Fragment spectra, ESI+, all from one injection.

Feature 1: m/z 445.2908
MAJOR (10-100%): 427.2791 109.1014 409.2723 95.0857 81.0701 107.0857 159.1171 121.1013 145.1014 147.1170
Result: Neutral losses: H2O to 427.2791. Ranked ion formulas (unconfirmed): C22H41N2O7+ (score 0.73, explains 96%). Top candidate: [M+H]+ of C22H40N2O7. If C22H41N2O7+: fragments: 427.2791 C22H39N2O6+, 409.2723 C22H37N2O5+, 159.1171 C12H15+, 147.1170 C11H15+, 145.1014 C11H13+, 121.1013 C9H13+, 109.1014 C8H13+, 107.0857 C8H11+, 95.0857 C7H11+, 81.0701 C6H9+. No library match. RT = 4.1 min

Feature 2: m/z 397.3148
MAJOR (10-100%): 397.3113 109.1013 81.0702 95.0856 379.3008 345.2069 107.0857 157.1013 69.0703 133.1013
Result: Low-mass fragments fit 157.1013 C12H13+, 133.1013 C10H13+, 109.1013 C8H13+, 107.0857 C8H11+, 95.0856 C7H11+, 81.0702 C6H9+, 69.0703 C5H9+. No formula scored well. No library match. RT = 4.1 min

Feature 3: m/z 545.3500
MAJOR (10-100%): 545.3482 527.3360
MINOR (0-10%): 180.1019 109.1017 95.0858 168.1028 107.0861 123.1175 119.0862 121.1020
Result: Low-mass fragments fit 123.1175 C9H15+, 121.1020 C9H13+, 119.0862 C9H11+, 109.1017 C8H13+, 107.0861 C8H11+, 95.0858 C7H11+. Ranked ion formulas (unconfirmed): C33H45N4O3+ (score 0.13, explains 95%). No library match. RT = 4.1 min

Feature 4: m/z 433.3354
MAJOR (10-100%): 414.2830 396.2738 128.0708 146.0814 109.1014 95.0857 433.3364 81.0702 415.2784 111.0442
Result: Low-mass fragments fit 146.0814 C6H12NO3+, 109.1014 C8H13+, 95.0857 C7H11+, 81.0702 C6H9+. No formula scored well. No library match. RT = 4.2 min

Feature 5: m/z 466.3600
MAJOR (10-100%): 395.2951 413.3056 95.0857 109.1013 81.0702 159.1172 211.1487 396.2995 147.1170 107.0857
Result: Low-mass fragments fit 159.1172 C12H15+, 147.1170 C11H15+, 109.1013 C8H13+, 107.0857 C8H11+, 95.0857 C7H11+, 81.0702 C6H9+. No formula scored well. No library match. RT = 4.2 min

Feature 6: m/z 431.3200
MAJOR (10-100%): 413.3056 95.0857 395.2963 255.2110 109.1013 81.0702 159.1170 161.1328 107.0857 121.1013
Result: Low-mass fragments fit 161.1328 C12H17+, 159.1170 C12H15+, 121.1013 C9H13+, 109.1013 C8H13+, 107.0857 C8H11+, 95.0857 C7H11+, 81.0702 C6H9+. No formula scored well. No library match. RT = 4.2 min

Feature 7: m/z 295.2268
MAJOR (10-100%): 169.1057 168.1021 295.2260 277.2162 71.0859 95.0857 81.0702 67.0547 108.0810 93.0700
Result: The ion is C18H31O3+. Estimated probability 1.00. RT = 4.2 min.
Peak formulas, by exact mass: 67.0547: C5H7+; 71.0859: C5H11+; 81.0702: C6H9+; 93.0700: C7H9+; 95.0857: C7H11+; 277.2162: C18H29O2+ (loss of H2O); 295.2260: C18H31O3+ (precursor)

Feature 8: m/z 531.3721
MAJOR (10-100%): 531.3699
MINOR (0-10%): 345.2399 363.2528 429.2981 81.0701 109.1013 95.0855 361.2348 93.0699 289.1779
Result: Ion formula probably C32H51O6+. A better scan would help confirm this. Estimated probability 0.69. RT = 4.2 min.
Peak formulas, by exact mass: 81.0701: C6H9+; 93.0699: C7H9+; 95.0855: C7H11+; 109.1013: C8H13+; 363.2528: C22H35O4+ (loss of C10H16O2); 429.2981: C27H41O4+ (loss of C5H10O2); 531.3699: C32H51O6+ (precursor)

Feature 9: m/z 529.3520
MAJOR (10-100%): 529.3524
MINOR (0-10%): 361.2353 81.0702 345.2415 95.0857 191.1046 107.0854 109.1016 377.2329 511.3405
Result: Ion formula probably C32H49O6+. Estimated probability 0.79. RT = 4.2 min.
Peak formulas, by exact mass: 81.0702: C6H9+; 95.0857: C7H11+; 107.0854: C8H11+; 109.1016: C8H13+; 345.2415: C22H33O3+ (loss of C10H16O3); 361.2353: C22H33O4+ (loss of C10H16O2); 377.2329: C22H33O5+ (loss of C10H16O); 511.3405: C32H47O5+ (loss of H2O); 529.3524: C32H49O6+ (precursor)

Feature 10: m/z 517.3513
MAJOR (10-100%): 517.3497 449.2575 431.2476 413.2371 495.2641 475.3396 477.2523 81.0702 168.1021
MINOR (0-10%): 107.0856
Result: The ion is C29H50NaO6+. A better scan would help confirm this. RT = 4.4 min

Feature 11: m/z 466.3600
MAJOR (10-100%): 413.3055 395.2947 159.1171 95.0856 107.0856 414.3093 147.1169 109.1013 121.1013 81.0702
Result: Low-mass fragments fit 159.1171 C12H15+, 147.1169 C11H15+, 121.1013 C9H13+, 109.1013 C8H13+, 107.0856 C8H11+, 95.0856 C7H11+, 81.0702 C6H9+. No formula scored well. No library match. RT = 4.4 min

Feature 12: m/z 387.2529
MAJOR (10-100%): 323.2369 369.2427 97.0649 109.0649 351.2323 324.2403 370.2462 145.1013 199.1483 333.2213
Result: Tentatively 3,12-Dioxochol-4-en-24-oic Acid, CC(CCC(=O)O)C1CCC2C3CCC4=CC(=O)CCC4(C)C3CC(=O)C12C or a related isomer (C24H34O4, [M+H]+). Likely class: Steroids and steroid derivatives. Estimated probability 0.50. RT = 4.4 min.
Peak formulas, by exact mass: 97.0649: C6H9O+; 109.0649: C7H9O+; 145.1013: C11H13+; 199.1483: C15H19+ (loss of C9H16O4); 323.2369: C23H31O+ (loss of CH2O2 + H2O); 333.2213: C24H29O+ (loss of 3 H2O); 351.2323: C24H31O2+ (loss of 2 H2O); 369.2427: C24H33O3+ (loss of H2O)
Structure candidates for C24H34O4 [M+H]+, most likely first: 3,12-Dioxochol-4-en-24-oic Acid, CC(CCC(=O)O)C1CCC2C3CCC4=CC(=O)CCC4(C)C3CC(=O)C12C 0.40; CC12CCC(=O)C=C1CCC1C2CCC2(C)C1C1CCC1C2(O)CCC(=O)O 0.03; something else 0.57

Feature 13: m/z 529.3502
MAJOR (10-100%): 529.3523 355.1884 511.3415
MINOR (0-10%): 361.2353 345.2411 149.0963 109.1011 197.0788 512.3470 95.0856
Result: Ion formula probably C30H50NaO6+. Estimated probability 0.55. RT = 4.4 min.
Peak formulas, by exact mass: 95.0856: C7H11+; 109.1011: C8H13+; 149.0963: C10H13O+; 197.0788: C8H14NaO4+; 355.1884: C20H28NaO4+ (loss of C10H22O2); 511.3415: C30H48NaO5+ (loss of H2O); 529.3523: C30H50NaO6+ (precursor)

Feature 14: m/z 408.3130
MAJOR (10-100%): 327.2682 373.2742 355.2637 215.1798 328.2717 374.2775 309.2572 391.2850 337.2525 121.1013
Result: Likely 12-Ketolithocholic acid, CC(CCC(=O)O)C1CCC2C3CCC4CC(O)CCC4(C)C3CC(=O)C12C or a close isomer (C24H38O4, [M+NH4]+). Likely class: Steroids and steroid derivatives. Estimated probability 0.77. RT = 4.5 min.
Peak formulas, by exact mass: 121.1013: C9H13+; 215.1798: C16H23+ (loss of C8H19NO4); 309.2572: C23H33+ (loss of CH9NO4); 327.2682: C23H35O+ (loss of CH7NO3); 337.2525: C24H33O+ (loss of H9NO3); 355.2637: C24H35O2+ (loss of 2 H2O + NH3); 373.2742: C24H37O3+ (loss of H2O + NH3); 391.2850: C24H39O4+ (loss of NH3)
Structure candidates for C24H38O4 [M+NH4]+, most likely first: 12-Ketolithocholic acid, CC(CCC(=O)O)C1CCC2C3CCC4CC(O)CCC4(C)C3CC(=O)C12C 0.09; 3a,7k-chenodeoxy-cholic-acid, CC(CCC(=O)O)C1CCC2C3C(=O)CC4CC(O)CCC4(C)C3CCC12C 0.04; something else 0.87

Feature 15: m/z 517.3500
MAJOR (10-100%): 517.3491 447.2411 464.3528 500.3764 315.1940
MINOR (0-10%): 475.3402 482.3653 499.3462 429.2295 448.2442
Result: Likely formula C29H50O6 ([M+Na]+, ion C29H50NaO6+). A better scan would help confirm this. Estimated probability 0.88. RT = 4.6 min.
Peak formulas, by exact mass: 315.1940: C18H28NaO3+; 464.3528: C28H48O5+•; 475.3402: C27H48NaO5+ (loss of C2H2O); 517.3491: C29H50NaO6+ (precursor)
Structure candidates for C29H50O6 [M+Na]+, most likely first: 28-homobrassinolide, CCC(C(C)C)C(O)C(O)C(C)C1CCC2C3COC(=O)C4CC(O)C(O)CC4(C)C3CCC12C 0.09; CC(C(O)C(O)C(C)C(C)(C)C)C1CCC2C3COC(=O)C4CC(O)C(O)CC4(C)C3CCC12C 0.04; something else 0.87

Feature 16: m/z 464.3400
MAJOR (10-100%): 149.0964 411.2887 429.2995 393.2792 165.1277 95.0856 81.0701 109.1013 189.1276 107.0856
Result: Low-mass fragments fit 109.1013 C8H13+, 107.0856 C8H11+, 95.0856 C7H11+, 81.0701 C6H9+. Ranked ion formulas (unconfirmed): C27H46NO5+ (score 0.30, explains 96%). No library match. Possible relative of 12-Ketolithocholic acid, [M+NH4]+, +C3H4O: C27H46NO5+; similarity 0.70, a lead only. RT = 4.6 min

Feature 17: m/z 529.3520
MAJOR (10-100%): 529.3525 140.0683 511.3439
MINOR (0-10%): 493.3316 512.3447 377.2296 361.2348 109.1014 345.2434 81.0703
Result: Likely formula C30H50O6 ([M+Na]+, ion C30H50NaO6+). RT = 4.8 min

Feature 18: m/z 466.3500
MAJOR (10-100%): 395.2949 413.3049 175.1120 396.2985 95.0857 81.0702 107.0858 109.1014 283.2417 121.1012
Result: Likely formula C27H44O5 ([M+NH4]+, ion C27H48NO5+). Estimated probability 0.90. RT = 4.9 min.
Peak formulas, by exact mass: 81.0702: C6H9+; 95.0857: C7H11+; 107.0858: C8H11+; 109.1014: C8H13+; 121.1012: C9H13+; 175.1120: C12H15O+; 395.2949: C27H39O2+ (loss of H9NO3); 413.3049: C27H41O3+ (loss of 2 H2O + NH3)
Structure candidates for C27H44O5 [M+NH4]+, most likely first: CC(=CCCC(C)C1CCC2C3C(O)CC4CC(O)CCC4(C)C3CC(O)C12C)C(=O)O 0.31; C=CCC1C(O)C2C(CC(O)C3(C)C(C(C)CCC(=O)O)CCC23)C2(C)CCC(O)CC12 0.07; something else 0.62

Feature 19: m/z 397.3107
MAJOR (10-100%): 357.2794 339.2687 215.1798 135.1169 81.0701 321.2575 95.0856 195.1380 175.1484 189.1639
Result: Likely formula C27H44O4 ([M+H-2H2O]+, ion C27H41O2+). Estimated probability 0.88. RT = 4.9 min.
Peak formulas, by exact mass: 81.0701: C6H9+; 95.0856: C7H11+; 135.1169: C10H15+; 175.1484: C13H19+; 189.1639: C14H21+; 195.1380: C12H19O2+; 215.1798: C16H23+ (loss of C11H18O2); 321.2575: C24H33+ (loss of C3H8O2); 339.2687: C24H35O+ (loss of C3H6O); 357.2794: C24H37O2+ (loss of C3H4)
Structure candidates for C27H44O4 [M+H-2H2O]+, most likely first: C=CCOC(=O)CCC(C)C1CCC2C3CCC4CC(O)CCC4(C)C3CC(O)C12C 0.35; C=CCC1C(O)C2C3CCC(C(C)CCC(=O)O)C3(C)CCC2C2(C)CCC(O)CC12 0.05; Isolithocholic acid, acetate-methyl ester, COC(=O)CCC(C)C1CCC2C3CCC4CC(OC(C)=O)CCC4(C)C3CCC12C 0.04; CC(=O)OC1CC2CC(C)CCC2(C)C2CCC3(C)C(C(C)CCC(=O)O)CCC3C12 0.04; something else 0.52

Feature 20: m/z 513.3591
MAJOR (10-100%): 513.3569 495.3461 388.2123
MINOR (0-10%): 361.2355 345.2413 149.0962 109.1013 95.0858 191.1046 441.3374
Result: Ion formula probably C32H49O5+. A better scan would help confirm this. Estimated probability 0.79. RT = 5.0 min.
Peak formulas, by exact mass: 95.0858: C7H11+; 109.1013: C8H13+; 149.0962: C10H13O+; 345.2413: C22H33O3+ (loss of C10H16O2); 361.2355: C22H33O4+ (loss of C10H16O); 441.3374: C29H45O3+ (loss of C3H4O2); 495.3461: C32H47O4+ (loss of H2O); 513.3569: C32H49O5+ (precursor)
Structure candidates for C32H48O5 [M+H]+, most likely first: AKBA, CC(=O)OC1CCC2(C)C(CCC3(C)C2C(=O)C=C2C4C(C)C(C)CCC4(C)CCC23C)C1(C)C(=O)O 0.25; something else 0.75

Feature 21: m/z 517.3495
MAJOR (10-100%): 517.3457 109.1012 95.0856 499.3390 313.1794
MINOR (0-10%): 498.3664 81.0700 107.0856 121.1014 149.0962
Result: Neutral losses: H2O to 499.3390. Low-mass fragments fit 121.1014 C9H13+, 109.1012 C8H13+, 107.0856 C8H11+, 95.0856 C7H11+, 81.0700 C6H9+. Ranked ion formulas (unconfirmed): C29H50NaO6+ (score 0.23, explains 90%). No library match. RT = 5.1 min

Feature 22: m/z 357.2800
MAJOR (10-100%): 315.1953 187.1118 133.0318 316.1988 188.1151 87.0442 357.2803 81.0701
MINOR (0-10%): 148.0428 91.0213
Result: Ion formula probably C24H37O2+. A better scan would help confirm this. Much of the strong signal is not assigned to this ion. RT = 5.1 min

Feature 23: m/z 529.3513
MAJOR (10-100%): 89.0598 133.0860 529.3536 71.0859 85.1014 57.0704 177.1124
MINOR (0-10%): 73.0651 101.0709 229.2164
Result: Ion formula probably C30H50NaO6+. Estimated probability 0.66. RT = 5.2 min.
Peak formulas, by exact mass: 57.0704: C4H9+; 71.0859: C5H11+; 73.0651: C4H9O+; 85.1014: C6H13+; 229.2164: C14H29O2+; 529.3536: C30H50NaO6+ (precursor)

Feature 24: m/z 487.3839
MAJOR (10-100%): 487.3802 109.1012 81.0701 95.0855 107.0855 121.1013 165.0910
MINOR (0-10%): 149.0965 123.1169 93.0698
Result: Low-mass fragments fit 149.0965 C10H13O+, 123.1169 C9H15+, 121.1013 C9H13+, 109.1012 C8H13+, 107.0855 C8H11+, 95.0855 C7H11+, 93.0698 C7H9+, 81.0701 C6H9+. No formula scored well. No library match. RT = 5.2 min

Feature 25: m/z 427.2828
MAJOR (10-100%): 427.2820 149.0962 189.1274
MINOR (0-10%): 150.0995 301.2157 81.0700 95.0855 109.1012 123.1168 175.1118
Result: Low-mass fragments fit 123.1168 C9H15+, 109.1012 C8H13+, 95.0855 C7H11+, 81.0700 C6H9+. Ranked ion formulas (unconfirmed): C27H39O4+ (score 0.28, explains 91%). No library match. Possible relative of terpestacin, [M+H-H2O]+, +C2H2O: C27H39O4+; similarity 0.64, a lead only. RT = 5.2 min

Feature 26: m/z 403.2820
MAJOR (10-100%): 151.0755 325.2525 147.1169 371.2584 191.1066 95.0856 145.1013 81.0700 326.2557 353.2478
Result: Likely formula C25H38O4 ([M+H]+, ion C25H39O4+). Likely class: Steroids and steroid derivatives. Estimated probability 0.79. RT = 5.3 min.
Peak formulas, by exact mass: 81.0700: C6H9+; 95.0856: C7H11+; 145.1013: C11H13+; 147.1169: C11H15+; 151.0755: C9H11O2+; 191.1066: C12H15O2+; 325.2525: C23H33O+ (loss of C2H6O3); 353.2478: C24H33O2+ (loss of CH6O2); 371.2584: C24H35O3+ (loss of CH4O)

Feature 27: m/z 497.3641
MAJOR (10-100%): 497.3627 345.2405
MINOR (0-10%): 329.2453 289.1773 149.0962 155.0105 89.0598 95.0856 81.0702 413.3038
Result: Ion formula probably C30H50NaO4+. Estimated probability 0.70. RT = 5.3 min.
Peak formulas, by exact mass: 81.0702: C6H9+; 95.0856: C7H11+; 149.0962: C10H13O+; 289.1773: C16H26NaO3+; 329.2453: C20H34NaO2+ (loss of C10H16O2); 497.3627: C30H50NaO4+ (precursor)

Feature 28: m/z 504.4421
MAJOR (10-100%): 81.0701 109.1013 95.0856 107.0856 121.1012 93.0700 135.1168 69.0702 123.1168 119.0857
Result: Likely formula C32H54O3 ([M+NH4]+, ion C32H58NO3+). Estimated probability 0.79. RT = 5.5 min.
Peak formulas, by exact mass: 69.0702: C5H9+; 81.0701: C6H9+; 93.0700: C7H9+; 95.0856: C7H11+; 107.0856: C8H11+; 109.1013: C8H13+; 119.0857: C9H11+; 121.1012: C9H13+; 123.1168: C9H15+; 135.1168: C10H15+

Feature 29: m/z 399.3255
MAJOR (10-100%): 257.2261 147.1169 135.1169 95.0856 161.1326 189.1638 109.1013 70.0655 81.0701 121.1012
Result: Low-mass fragments fit 161.1326 C12H17+, 147.1169 C11H15+, 135.1169 C10H15+, 121.1012 C9H13+, 109.1013 C8H13+, 95.0856 C7H11+, 81.0701 C6H9+, 70.0655 C4H8N+. Often a marker: 70.0655 (proline immonium); isomers are possible. No formula scored well. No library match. RT = 5.5 min

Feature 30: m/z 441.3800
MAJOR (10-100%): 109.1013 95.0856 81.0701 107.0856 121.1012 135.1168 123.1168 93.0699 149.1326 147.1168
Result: Low-mass fragments fit 149.1326 C11H17+, 147.1168 C11H15+, 135.1168 C10H15+, 123.1168 C9H15+, 121.1012 C9H13+, 109.1013 C8H13+, 107.0856 C8H11+, 95.0856 C7H11+, 93.0699 C7H9+, 81.0701 C6H9+. Ranked ion formulas (unconfirmed): C24H49N4O3+ (score 0.24, explains 100%). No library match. RT = 5.6 min

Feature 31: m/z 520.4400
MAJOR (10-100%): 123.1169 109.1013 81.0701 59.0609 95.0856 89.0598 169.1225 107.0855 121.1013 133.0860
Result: Likely formula C32H54O4 ([M+NH4]+, ion C32H58NO4+). Estimated probability 0.74. RT = 5.6 min.
Peak formulas, by exact mass: 81.0701: C6H9+; 95.0856: C7H11+; 107.0855: C8H11+; 109.1013: C8H13+; 121.1013: C9H13+; 123.1169: C9H15+; 169.1225: C10H17O2+

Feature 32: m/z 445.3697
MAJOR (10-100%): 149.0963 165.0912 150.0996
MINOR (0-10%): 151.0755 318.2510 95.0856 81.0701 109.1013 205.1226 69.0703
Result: Likely formula C29H48O3 ([M+H]+, ion C29H49O3+). Estimated probability 0.77. RT = 5.7 min.
Peak formulas, by exact mass: 69.0703: C5H9+; 81.0701: C6H9+; 95.0856: C7H11+; 109.1013: C8H13+; 149.0963: C10H13O+; 151.0755: C9H11O2+; 165.0912: C10H13O2+; 205.1226: C13H17O2+
Structure candidates for C29H48O3 [M+H]+, most likely first: Cc1c(C)c2c(c(C)c1O)CC(=O)C(C)(CCCC(C)CCCC(C)CCCC(C)C)O2 0.06; Cc1c(C)c2c(c(C)c1O)CCC(C)(CCCC(C)CCCC(C)CCCC(C)C=O)O2 (in silico) 0.03; Cc1c(C)c2c(c(C)c1O)CCC(C)(C(=O)CCC(C)CCCC(C)CCCC(C)C)O2 (in silico) 0.03; something else 0.88

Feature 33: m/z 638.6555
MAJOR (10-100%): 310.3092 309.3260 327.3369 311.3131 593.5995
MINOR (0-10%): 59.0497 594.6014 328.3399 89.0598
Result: Neutral losses: C2H7N to 593.5995. Low-mass fragments fit 59.0497 C3H7O+. Ranked ion formulas (unconfirmed): C40H84N3O2+ (score 0.16, explains 81%). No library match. RT = 5.9 min

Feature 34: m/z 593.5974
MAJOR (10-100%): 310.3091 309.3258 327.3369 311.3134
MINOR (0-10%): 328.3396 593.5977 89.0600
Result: Likely CCCCCCCCCCCCCCCCCC(=O)NCCNC(=O)CCCCCCCCCCCCCCCCC or a close isomer (C38H76N2O2, [M+H]+). Likely class: Fatty Acyls. Estimated probability 0.75. RT = 5.9 min.
Peak formulas, by exact mass: 309.3258: C20H41N2+; 310.3091: C20H40NO+; 327.3369: C20H43N2O+; 593.5977: C38H77N2O2+ (precursor)
Structure candidates for C38H76N2O2 [M+H]+, most likely first: CCCCCCCCCCCCCCCCCC(=O)NCCNC(=O)CCCCCCCCCCCCCCCCC 0.75; something else 0.25

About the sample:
Organism: Rattus norvegicus
Instrument: Q Exactive
Study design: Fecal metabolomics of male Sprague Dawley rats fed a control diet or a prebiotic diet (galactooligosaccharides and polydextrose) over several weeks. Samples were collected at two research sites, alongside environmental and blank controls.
Sample metadata: material: feces
Dataset: ONR RatStudy
MassIVE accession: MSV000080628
